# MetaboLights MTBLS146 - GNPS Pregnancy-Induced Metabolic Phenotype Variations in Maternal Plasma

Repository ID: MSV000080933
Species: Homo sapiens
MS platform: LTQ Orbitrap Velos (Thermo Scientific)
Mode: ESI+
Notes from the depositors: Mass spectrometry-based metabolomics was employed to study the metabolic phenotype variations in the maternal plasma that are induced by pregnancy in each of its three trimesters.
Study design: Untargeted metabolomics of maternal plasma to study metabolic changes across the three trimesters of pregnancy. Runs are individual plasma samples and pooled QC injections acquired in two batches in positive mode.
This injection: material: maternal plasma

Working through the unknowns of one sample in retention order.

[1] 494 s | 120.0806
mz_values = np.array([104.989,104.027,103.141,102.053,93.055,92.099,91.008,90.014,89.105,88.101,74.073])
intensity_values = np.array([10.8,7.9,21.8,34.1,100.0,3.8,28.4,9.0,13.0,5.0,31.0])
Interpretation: Tentative composition C8H10N+. A better scan would help confirm this. Some main peaks are unassigned, so the spectrum may be mixed.

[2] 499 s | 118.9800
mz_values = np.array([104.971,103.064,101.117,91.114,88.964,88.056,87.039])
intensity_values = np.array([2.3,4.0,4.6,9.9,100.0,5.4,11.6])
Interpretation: Reads as inorganic or metal-containing ion. A better scan would help confirm this.

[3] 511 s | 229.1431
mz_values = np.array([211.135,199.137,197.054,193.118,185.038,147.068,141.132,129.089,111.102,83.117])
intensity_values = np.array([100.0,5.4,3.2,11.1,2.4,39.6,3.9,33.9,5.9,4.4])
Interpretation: Tentative composition C12H21O4+. A better scan would help confirm this.

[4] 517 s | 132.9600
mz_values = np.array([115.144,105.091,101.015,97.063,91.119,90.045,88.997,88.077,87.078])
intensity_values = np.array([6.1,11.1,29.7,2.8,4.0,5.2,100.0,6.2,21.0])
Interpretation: Reads as inorganic or metal-containing ion. A better scan would help confirm this.

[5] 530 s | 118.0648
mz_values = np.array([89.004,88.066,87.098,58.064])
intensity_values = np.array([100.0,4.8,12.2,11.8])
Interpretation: Tentative composition C8H8N+. A better scan would help confirm this. Some main peaks are unassigned, so the spectrum may be mixed.

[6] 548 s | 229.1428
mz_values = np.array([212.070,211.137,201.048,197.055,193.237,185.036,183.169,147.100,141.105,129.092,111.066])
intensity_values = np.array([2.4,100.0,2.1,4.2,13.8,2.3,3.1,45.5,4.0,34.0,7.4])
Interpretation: Ion formula C12H21O4+; adduct and structure open. A better scan would help confirm this. Some main peaks are unassigned, so the spectrum may be mixed.

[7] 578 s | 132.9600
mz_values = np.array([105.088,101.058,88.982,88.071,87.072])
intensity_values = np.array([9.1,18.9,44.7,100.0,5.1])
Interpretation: Reads as inorganic or metal-containing ion. A better scan would help confirm this.

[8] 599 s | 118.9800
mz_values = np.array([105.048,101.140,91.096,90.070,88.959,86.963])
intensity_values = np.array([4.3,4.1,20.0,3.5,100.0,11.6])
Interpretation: Reads as inorganic or metal-containing ion. A better scan would help confirm this.

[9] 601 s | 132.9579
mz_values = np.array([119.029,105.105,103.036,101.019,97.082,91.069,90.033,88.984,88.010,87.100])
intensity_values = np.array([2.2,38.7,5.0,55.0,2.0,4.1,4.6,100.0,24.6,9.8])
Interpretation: Reads as inorganic or metal-containing ion. A better scan would help confirm this.

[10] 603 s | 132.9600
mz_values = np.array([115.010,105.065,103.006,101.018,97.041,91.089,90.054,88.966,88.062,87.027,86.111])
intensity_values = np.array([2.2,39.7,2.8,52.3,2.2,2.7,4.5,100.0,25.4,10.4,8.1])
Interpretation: Reads as inorganic or metal-containing ion. A better scan would help confirm this.

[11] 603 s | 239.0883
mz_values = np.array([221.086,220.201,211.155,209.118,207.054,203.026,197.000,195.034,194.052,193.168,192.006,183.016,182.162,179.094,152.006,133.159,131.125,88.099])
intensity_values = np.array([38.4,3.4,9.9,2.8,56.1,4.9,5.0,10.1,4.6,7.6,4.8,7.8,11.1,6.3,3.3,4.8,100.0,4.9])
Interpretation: Reads as siloxane background ion. A better scan would help confirm this.

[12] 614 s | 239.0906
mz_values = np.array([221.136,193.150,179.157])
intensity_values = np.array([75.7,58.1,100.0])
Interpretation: Tentative composition C12H15O5+. A better scan would help confirm this. Some main peaks are unassigned, so the spectrum may be mixed.

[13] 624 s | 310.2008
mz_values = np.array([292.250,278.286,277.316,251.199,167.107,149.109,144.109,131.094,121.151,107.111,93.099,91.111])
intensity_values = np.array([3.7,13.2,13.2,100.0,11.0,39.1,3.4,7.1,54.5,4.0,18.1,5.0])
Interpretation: Ion formula C15H29NNaO4+; adduct and structure open. This ion alone may not settle the call. Some main peaks are unassigned, so the spectrum may be mixed.

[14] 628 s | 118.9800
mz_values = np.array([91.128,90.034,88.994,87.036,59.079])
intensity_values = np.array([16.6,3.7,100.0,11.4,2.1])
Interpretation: Reads as inorganic or metal-containing ion. A better scan would help confirm this.

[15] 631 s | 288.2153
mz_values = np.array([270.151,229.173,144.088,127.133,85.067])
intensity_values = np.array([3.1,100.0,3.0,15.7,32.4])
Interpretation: Tentative composition C15H30NO4+. A better scan would help confirm this. Some main peaks are unassigned, so the spectrum may be mixed.
